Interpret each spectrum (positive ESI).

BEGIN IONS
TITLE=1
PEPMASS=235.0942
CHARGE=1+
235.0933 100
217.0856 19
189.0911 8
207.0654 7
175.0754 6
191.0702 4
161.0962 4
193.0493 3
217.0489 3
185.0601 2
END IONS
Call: The ion is C11H16NaO4+. Another ion of the same compound would help confirm this. RT 183 s.

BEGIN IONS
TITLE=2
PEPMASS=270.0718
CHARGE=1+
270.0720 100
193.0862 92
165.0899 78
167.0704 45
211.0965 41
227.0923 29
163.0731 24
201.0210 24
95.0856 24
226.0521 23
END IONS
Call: Fragments with one fitting formula: 95.0856 C7H11+. Formula: undetermined. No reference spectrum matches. RT 166 s.

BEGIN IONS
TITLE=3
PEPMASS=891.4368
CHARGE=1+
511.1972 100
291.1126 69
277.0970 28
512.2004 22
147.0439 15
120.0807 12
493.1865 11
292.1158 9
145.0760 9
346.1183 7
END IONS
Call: Fragments with one fitting formula: 145.0760 C9H9N2+, 120.0807 C8H10N+. Formula: undetermined. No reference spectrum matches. RT 250 s.

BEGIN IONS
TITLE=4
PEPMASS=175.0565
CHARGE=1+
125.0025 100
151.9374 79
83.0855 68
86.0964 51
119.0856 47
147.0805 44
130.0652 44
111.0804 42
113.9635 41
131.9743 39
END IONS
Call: Formula: undetermined. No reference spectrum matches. RT 119 s.

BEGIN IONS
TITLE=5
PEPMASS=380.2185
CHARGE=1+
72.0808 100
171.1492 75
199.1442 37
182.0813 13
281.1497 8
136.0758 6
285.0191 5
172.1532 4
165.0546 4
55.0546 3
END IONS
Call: Likely Val-Val-Tyr, CC(C)C(N)C(=O)NC(C(=O)NC(Cc1ccc(O)cc1)C(=O)O)C(C)C or a close isomer (C19H29N3O5, [M+H]+). Likely class: Polypeptides. Estimated probability 0.71. RT 184 s.
Chance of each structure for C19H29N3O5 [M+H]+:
- 71% Val-Val-Tyr, CC(C)C(N)C(=O)NC(C(=O)NC(Cc1ccc(O)cc1)C(=O)O)C(C)C
- 29% other

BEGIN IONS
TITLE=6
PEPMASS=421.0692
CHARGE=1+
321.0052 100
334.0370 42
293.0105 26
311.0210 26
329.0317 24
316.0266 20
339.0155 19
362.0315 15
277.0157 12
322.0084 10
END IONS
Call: Formula: undetermined. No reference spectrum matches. RT 236 s.

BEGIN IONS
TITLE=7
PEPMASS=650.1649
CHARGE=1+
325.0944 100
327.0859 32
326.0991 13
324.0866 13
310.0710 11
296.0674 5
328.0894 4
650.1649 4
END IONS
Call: Tentative formulas, best first: C22H33N3NaO18+, score 0.13; C28H32N3O13S+, score 0.10. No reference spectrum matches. RT 245 s.

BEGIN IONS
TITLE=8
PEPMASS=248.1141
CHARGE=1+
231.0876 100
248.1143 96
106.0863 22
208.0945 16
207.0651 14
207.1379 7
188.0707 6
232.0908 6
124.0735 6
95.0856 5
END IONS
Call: Neutral losses: NH3 to 231.0876. Tentative composition C11H14N5O2+. Estimated probability 0.61. RT 172 s.

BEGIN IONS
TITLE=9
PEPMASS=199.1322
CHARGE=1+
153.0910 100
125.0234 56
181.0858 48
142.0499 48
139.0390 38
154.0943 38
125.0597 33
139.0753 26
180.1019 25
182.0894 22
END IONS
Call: Neutral losses: C2H6O to 153.0910. The ion is C11H19O3+. This scan alone may not settle the call. RT 157 s.

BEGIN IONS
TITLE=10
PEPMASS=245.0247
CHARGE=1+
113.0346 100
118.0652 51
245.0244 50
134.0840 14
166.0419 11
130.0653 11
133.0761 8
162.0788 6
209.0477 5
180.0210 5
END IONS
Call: Fragments with one fitting formula: 113.0346 C4H5N2O2+. Formula: undetermined. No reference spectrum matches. RT 23 s.

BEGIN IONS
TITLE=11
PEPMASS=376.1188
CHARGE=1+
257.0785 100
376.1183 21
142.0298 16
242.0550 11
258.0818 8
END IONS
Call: Tentative formulas, best first: C17H23NNaO5S+, score 0.12. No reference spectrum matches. RT 215 s.

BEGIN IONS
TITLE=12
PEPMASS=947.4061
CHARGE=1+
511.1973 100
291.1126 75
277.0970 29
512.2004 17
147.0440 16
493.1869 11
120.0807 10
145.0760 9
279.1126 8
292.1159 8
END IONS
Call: Fragments with one fitting formula: 145.0760 C9H9N2+, 120.0807 C8H10N+. Formula: undetermined. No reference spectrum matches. RT 251 s.

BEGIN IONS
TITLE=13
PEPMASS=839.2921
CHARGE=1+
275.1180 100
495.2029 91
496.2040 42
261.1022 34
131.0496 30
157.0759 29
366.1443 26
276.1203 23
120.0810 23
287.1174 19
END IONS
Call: Fragments with one fitting formula: 157.0759 C10H9N2+, 120.0810 C8H10N+. Formula: undetermined. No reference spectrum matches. RT 268 s.

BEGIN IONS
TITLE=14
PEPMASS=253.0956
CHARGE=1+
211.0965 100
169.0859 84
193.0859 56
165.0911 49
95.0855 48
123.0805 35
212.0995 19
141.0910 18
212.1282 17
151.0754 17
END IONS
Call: Fragments with one fitting formula: 141.0910 C8H13O2+, 123.0805 C8H11O+, 95.0855 C7H11+. Formula: undetermined. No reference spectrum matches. RT 130 s.

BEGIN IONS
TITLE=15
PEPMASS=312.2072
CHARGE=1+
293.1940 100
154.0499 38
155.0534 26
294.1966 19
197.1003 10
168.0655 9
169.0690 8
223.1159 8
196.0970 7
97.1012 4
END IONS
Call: Formula: undetermined. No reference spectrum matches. RT 264 s.

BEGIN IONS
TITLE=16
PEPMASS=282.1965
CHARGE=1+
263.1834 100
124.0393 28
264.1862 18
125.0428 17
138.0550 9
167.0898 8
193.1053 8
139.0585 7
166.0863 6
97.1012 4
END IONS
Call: Formula: undetermined. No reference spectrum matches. RT 254 s.

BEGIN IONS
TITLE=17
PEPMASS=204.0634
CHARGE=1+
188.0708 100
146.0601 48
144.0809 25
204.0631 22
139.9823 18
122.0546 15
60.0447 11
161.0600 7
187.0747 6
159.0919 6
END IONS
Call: The ion is C9H11NNaO3+. Another ion of the same compound would help confirm this. Much of the strong signal is not assigned to this ion. RT 57 s.

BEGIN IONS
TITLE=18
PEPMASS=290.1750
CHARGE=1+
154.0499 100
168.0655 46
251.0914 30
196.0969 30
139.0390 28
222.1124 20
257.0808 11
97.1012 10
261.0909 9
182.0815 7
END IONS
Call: Neutral losses: C5H8 to 222.1124. Tentative composition C17H24NO3+. Estimated probability 0.83. RT 243 s.

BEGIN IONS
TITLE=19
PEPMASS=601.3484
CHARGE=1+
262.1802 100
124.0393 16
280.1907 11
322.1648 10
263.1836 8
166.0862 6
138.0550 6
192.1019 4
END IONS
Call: Fragments with one fitting formula: 138.0550 C7H8NO2+, 124.0393 C6H6NO2+. Tentative formulas, best first: C33H49N2O8+, score 0.49. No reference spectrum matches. RT 244 s.

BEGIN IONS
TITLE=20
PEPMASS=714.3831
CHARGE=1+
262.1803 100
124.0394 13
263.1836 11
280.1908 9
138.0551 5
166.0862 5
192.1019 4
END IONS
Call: Fragments with one fitting formula: 138.0551 C7H8NO2+, 124.0394 C6H6NO2+. Formula: undetermined. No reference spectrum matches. RT 252 s.

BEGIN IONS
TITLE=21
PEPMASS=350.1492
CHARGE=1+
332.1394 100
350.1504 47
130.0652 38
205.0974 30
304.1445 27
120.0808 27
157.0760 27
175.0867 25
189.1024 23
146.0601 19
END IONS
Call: Neutral losses: H2O to 332.1394, CH2O2 to 304.1445. Tentatively O=C1NC(Cc2ccccc2)C(=O)N2C1CC1(O)c3ccccc3NC21 or a related isomer (C20H19N3O3, [M+H]+). Estimated probability 0.52. RT 208 s.
Chance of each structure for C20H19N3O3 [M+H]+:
- 31% O=C1NC(Cc2ccccc2)C(=O)N2C1CC1(O)c3ccccc3NC21
- 6% O=C1NC(Cc2cn(O)c3ccccc23)C(=O)NC1Cc1ccccc1
- 63% other

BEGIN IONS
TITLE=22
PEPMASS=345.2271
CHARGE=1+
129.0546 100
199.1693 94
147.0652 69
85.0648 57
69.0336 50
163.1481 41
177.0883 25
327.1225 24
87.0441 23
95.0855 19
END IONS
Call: Neutral losses: C6H10O4 to 199.1693. Tentative composition C18H33O6+. Estimated probability 0.87. RT 250 s.

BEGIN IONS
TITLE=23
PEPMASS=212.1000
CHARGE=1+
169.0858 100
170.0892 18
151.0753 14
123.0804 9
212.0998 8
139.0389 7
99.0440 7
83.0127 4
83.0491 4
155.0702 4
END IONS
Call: Tentative composition C11H15O4+. What was isolated is the M+1 isotope of that ion. Estimated probability 0.64. RT 178 s.

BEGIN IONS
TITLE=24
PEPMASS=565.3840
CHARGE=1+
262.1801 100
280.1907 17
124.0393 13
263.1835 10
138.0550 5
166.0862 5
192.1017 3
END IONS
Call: Fragments with one fitting formula: 138.0550 C7H8NO2+, 124.0393 C6H6NO2+. Formula: undetermined. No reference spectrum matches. RT 239 s.

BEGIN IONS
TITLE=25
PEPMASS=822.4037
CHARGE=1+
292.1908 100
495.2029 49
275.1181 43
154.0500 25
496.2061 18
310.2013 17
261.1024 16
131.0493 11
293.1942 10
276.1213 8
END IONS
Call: Fragments with one fitting formula: 154.0500 C7H8NO3+. Formula: undetermined. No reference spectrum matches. RT 269 s.

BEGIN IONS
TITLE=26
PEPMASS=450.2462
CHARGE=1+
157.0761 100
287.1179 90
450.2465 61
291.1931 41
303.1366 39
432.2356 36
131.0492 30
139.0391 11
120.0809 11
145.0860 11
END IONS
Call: Neutral losses: H2O to 432.2356. Fragments with one fitting formula: 157.0761 C10H9N2+, 139.0391 C7H7O3+, 120.0809 C8H10N+. Tentative formulas, best first: C20H32N7O5+, score 0.29. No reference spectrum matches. RT 266 s.

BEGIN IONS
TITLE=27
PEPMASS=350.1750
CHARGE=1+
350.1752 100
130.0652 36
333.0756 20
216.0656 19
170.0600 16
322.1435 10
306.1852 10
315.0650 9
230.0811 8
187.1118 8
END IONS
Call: Neutral losses: C2H4 to 322.1435, CO2 to 306.1852. Tentative composition C22H24NO3+. May be an in-source fragment. Estimated probability 0.66. RT 265 s.

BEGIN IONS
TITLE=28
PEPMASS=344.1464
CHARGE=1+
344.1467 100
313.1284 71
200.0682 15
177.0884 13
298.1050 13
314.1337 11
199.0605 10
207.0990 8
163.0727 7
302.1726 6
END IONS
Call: Neutral losses: C2H6O to 298.1050. Fragment formulas: 298.1050 C15H17NNaO4+, 200.0682 C10H11NNaO2+, 177.0884 C9H14NaO2+. Tentative composition C17H23NNaO5+. Estimated probability 0.66. RT 244 s.

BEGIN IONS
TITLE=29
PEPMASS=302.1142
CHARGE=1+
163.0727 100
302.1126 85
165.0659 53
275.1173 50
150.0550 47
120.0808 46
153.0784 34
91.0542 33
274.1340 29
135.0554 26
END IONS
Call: Ion C15H16N3O4+, likely [M+H]+ of C15H15N3O4; structure open. This scan alone may not settle the call. Estimated probability 0.85. RT 221 s.

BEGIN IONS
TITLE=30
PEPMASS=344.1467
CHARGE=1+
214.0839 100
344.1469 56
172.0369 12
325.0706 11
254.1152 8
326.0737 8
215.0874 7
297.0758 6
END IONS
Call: Tentative formulas, best first: C12H27NO8P+, score 0.20. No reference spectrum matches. RT 222 s.

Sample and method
Source given for the study: Alternaria
Instrument: Q Exactive
Extract: ethyl acetate
Method: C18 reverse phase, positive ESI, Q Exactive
Material: fungal culture extract
Time: 3 weeks
Dataset: Chemical and Genetic Fungal Diversity
